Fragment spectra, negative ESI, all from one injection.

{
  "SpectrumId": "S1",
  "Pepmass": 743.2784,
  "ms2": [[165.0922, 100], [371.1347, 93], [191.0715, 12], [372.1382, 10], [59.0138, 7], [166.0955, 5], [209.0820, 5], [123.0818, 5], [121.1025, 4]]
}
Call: The ion at 371.1347 would be the monomer if this is a proton-bound dimer. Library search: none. Ranked ion formulas (unconfirmed): C34H47O18- (95% of fragment height). Fragments with one fitting formula: 123.0818 C8H11O-, 59.0138 C2H3O2-. Energy setting: 27.5.

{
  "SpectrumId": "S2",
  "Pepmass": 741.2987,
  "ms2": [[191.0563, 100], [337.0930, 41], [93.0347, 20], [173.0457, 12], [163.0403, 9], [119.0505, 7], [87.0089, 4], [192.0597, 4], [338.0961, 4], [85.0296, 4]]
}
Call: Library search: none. Ranked ion formulas (unconfirmed): C35H49O17- (96% of fragment height). Top candidate: [M-H]- of C35H50O17. If C35H49O17-: main product ions: 337.0930 C16H17O8-, 191.0563 C7H11O6-, 173.0457 C7H9O5-, 163.0403 C9H7O3-, 119.0505 C8H7O-, 93.0347 C6H5O-, 87.0089 C3H3O3-. Energy setting: 27.5.

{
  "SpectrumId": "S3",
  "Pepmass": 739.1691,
  "ms2": [[177.0195, 100, "C9H5O4-"], [289.0717, 45, "C15H13O6- from *c1c(O)cc(O)c2c1OC(c1ccc(O)c(O)c1)C(O)C2"], [339.0509, 27, "C18H11O7-"], [109.0297, 25, "C6H5O2- from *c1ccc(O)c(O)c1"], [587.1200, 24, "C31H23O12-"], [161.0247, 23, "C9H5O3-"], [739.1666, 19, "C39H31O15- (precursor)"], [137.0246, 19, "C7H5O3-"], [449.0875, 16, "C24H17O9-"], [125.0246, 15, "C6H5O3-"]]
}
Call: [M-H]- of C39H32O15, probably cinchonain IIa, O=C1CC(c2ccc(O)c(O)c2)c2c(cc(O)c3c2OC(c2ccc(O)c(O)c2)C(O)C3c2c(O)cc(O)c3c2OC(c2ccc(O)c(O)c2)C(O)C3)O1. Class: Flavonoids. Energy setting: 27.5.
Candidates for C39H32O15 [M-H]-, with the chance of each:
  cinchonain IIa, O=C1CC(c2ccc(O)c(O)c2)c2c(cc(O)c3c2OC(c2ccc(O)c(O)c2)C(O)C3c2c(O)cc(O)c3c2OC(c2ccc(O)c(O)c2)C(O)C3)O1, p=0.72
  not listed, p=0.28

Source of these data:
Source given for the study: Hypericum longistylum
Acquired on: Q Exactive
Project: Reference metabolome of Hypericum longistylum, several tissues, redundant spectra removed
